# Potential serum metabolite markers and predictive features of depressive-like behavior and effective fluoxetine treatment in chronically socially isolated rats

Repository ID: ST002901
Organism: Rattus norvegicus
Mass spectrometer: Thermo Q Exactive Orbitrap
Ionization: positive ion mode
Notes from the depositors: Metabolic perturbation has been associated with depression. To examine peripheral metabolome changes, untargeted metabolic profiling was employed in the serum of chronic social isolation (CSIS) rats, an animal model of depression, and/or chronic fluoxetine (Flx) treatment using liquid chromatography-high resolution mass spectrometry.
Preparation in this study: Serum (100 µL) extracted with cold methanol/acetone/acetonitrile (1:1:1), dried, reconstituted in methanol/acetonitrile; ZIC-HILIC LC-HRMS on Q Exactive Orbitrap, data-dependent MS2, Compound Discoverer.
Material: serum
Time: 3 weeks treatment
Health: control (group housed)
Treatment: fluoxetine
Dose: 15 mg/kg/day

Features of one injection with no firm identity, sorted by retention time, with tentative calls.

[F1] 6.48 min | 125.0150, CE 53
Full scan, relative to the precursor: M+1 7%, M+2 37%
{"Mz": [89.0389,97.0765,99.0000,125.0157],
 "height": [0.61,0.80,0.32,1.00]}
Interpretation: Ion formula C7H6Cl+; adduct and structure open. This scan alone may not settle the call.
Annotated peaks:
m/z 125.0157 C7H6Cl+ precursor
m/z 99.0000 C5H4Cl+ loss of C2H2
m/z 89.0389 C7H5+ loss of HCl

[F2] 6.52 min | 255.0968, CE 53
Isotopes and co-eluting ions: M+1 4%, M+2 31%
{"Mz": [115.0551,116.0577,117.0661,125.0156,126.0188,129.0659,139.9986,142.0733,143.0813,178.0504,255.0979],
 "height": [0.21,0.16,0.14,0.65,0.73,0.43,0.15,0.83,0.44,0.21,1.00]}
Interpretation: Ion formula C13H17ClNO2+; adduct and structure open. What was isolated is the M+1 isotope of that ion.

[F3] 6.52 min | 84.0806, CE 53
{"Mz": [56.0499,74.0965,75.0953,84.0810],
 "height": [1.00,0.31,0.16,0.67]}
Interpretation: Likely formula C5H9N ([M+H]+, ion C5H10N+). The spectrum may be mixed.
Chance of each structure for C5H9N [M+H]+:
Pentanenitrile, CCCCC#N 0.33
2-Methylbutyronitrile, CCC(C)C#N 0.06
1-methyl-1-azaspiro[2.2]pentane, CN1CC12CC2 0.04
not listed 0.57
Annotated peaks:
m/z 84.0810 C5H10N+ precursor
m/z 56.0499 C3H6N+ loss of C2H4
